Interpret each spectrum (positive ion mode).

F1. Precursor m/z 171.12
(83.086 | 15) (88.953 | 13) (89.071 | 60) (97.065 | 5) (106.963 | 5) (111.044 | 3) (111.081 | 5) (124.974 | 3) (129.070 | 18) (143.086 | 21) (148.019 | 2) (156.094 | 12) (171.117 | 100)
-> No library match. No formula scored well. Small ions: 89.071 C3H9N2O+, 83.086 C6H11+. Eluted at 9.3 min.

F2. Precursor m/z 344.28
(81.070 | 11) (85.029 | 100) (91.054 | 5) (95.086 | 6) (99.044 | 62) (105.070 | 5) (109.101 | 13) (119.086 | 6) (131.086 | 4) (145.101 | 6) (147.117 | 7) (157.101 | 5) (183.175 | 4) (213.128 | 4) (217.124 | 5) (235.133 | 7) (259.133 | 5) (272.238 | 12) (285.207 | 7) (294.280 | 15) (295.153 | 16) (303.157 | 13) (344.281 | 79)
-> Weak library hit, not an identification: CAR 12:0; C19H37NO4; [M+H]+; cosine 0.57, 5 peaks. No formula scored well. Small ions: 119.086 C9H11+, 109.101 C8H13+, 105.070 C8H9+, 99.044 C5H7O2+, 95.086 C7H11+, 85.029 C4H5O2+, 81.070 C6H9+. Eluted at 9.4 min.

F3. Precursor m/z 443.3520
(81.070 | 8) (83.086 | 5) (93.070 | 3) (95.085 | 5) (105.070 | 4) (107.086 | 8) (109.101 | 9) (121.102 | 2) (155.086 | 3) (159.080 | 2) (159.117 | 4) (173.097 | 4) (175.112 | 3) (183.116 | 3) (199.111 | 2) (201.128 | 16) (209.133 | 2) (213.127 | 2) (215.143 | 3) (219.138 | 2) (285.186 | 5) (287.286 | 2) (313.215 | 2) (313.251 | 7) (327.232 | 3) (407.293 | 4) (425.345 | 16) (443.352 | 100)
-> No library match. No formula scored well. Small ions: 159.117 C12H15+, 155.086 C12H11+, 121.102 C9H13+, 109.101 C8H13+, 107.086 C8H11+, 105.070 C8H9+, 95.085 C7H11+, 93.070 C7H9+, 83.086 C6H11+, 81.070 C6H9+. Eluted at 11.0 min.

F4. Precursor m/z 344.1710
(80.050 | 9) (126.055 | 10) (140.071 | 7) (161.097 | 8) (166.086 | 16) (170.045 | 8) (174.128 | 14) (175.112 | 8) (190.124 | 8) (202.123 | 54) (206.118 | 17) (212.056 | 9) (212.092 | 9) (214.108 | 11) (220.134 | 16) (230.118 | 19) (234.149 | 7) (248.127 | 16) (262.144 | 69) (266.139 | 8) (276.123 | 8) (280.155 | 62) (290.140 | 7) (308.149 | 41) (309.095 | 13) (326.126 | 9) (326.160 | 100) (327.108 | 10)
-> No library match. No formula scored well. Small ions: 174.128 C12H16N+, 140.071 C7H10NO2+, 126.055 C6H8NO2+, 80.050 C5H6N+. Eluted at 2.7 min.

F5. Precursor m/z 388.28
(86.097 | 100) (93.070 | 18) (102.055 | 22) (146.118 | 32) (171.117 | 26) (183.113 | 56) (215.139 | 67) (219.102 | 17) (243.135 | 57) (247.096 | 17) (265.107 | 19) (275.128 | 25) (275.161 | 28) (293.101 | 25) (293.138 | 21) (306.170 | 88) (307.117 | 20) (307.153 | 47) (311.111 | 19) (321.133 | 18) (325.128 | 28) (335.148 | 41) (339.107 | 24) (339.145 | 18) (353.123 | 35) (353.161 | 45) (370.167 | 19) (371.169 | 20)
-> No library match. No formula scored well. Small ions: 171.117 C13H15+, 102.055 C4H8NO2+, 93.070 C7H9+, 86.097 C5H12N+. Commonly read as 86.097 (leucine or isoleucine immonium), though other structures fit. Eluted at 5.4 min.

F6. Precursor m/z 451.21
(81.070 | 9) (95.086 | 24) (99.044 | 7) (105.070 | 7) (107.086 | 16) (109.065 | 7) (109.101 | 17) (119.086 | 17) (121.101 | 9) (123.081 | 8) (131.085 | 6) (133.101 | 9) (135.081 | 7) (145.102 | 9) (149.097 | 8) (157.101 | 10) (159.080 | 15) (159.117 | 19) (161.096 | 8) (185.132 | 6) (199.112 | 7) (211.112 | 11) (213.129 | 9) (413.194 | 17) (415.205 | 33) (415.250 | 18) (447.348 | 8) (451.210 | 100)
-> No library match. No formula scored well. Small ions: 159.117 C12H15+, 149.097 C10H13O+, 135.081 C9H11O+, 133.101 C10H13+, 131.085 C10H11+, 123.081 C8H11O+, 121.101 C9H13+, 119.086 C9H11+, 109.101 C8H13+, 109.065 C7H9O+, 107.086 C8H11+, 105.070 C8H9+, 95.086 C7H11+, 81.070 C6H9+. Eluted at 10.4 min.

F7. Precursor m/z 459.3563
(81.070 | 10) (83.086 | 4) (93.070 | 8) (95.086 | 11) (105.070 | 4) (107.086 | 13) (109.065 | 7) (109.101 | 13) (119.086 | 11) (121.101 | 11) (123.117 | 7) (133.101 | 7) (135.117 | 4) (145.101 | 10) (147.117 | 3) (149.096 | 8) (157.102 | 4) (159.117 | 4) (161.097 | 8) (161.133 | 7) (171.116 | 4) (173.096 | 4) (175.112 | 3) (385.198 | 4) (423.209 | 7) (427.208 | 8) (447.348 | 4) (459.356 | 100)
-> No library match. No formula scored well. Small ions: 171.116 C13H15+, 161.133 C12H17+, 159.117 C12H15+, 149.096 C10H13O+, 147.117 C11H15+, 135.117 C10H15+, 133.101 C10H13+, 123.117 C9H15+, 121.101 C9H13+, 119.086 C9H11+, 109.101 C8H13+, 109.065 C7H9O+, 107.086 C8H11+, 105.070 C8H9+, 95.086 C7H11+, 93.070 C7H9+, 83.086 C6H11+, 81.070 C6H9+. Eluted at 10.2 min.

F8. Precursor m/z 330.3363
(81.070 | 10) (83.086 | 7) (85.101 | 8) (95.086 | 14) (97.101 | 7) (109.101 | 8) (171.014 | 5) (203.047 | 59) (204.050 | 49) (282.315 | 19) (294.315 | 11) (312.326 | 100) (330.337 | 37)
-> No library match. No formula scored well. Small ions: 109.101 C8H13+, 97.101 C7H13+, 95.086 C7H11+, 85.101 C6H13+, 83.086 C6H11+, 81.070 C6H9+. Eluted at 10.7 min.

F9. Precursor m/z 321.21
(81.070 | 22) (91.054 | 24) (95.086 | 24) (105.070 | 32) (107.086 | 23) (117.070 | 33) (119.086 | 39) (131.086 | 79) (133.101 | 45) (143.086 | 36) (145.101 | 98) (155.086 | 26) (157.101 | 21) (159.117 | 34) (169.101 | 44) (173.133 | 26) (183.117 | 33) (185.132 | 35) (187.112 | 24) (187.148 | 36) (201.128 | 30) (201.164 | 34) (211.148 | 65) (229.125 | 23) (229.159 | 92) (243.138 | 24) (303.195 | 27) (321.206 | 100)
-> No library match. No formula scored well. Small ions: 173.133 C13H17+, 159.117 C12H15+, 143.086 C11H11+, 133.101 C10H13+, 131.086 C10H11+, 119.086 C9H11+, 117.070 C9H9+, 107.086 C8H11+, 105.070 C8H9+, 95.086 C7H11+, 91.054 C7H7+, 81.070 C6H9+. Commonly read as 91.054 (benzyl or tropylium), though other structures fit. Eluted at 9.7 min.

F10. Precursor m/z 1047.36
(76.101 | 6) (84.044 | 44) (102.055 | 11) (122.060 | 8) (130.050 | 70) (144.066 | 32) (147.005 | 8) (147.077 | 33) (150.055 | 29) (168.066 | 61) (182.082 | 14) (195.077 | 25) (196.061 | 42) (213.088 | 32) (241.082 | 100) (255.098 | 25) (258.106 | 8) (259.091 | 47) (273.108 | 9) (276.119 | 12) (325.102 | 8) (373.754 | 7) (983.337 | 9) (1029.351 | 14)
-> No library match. No formula scored well. Small ions: 168.066 C8H10NO3+, 147.077 C5H11N2O3+, 144.066 C6H10NO3+, 130.050 C5H8NO3+, 102.055 C4H8NO2+, 84.044 C4H6NO+. Commonly read as 84.044 (glutamate or glutamine fragment), though other structures fit. Eluted at 2.3 min.

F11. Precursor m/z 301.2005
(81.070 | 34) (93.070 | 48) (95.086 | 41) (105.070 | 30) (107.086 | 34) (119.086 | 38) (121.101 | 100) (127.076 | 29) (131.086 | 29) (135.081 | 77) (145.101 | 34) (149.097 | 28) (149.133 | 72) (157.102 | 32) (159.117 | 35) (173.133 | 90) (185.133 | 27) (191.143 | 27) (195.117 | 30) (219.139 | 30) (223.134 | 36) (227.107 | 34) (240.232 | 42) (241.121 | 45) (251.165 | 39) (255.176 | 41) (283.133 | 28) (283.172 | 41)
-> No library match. No formula scored well. Small ions: 173.133 C13H17+, 159.117 C12H15+, 149.133 C11H17+, 131.086 C10H11+, 127.076 C7H11O2+, 121.101 C9H13+, 119.086 C9H11+, 107.086 C8H11+, 105.070 C8H9+, 95.086 C7H11+, 93.070 C7H9+, 81.070 C6H9+. Eluted at 9.0 min.

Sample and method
Source given for the study: environmental samples
Instrument: Q Exactive
Latitude and longitude as deposited: 34.85 N, 121.43 W
Material: seawater dissolved organic matter
Extract: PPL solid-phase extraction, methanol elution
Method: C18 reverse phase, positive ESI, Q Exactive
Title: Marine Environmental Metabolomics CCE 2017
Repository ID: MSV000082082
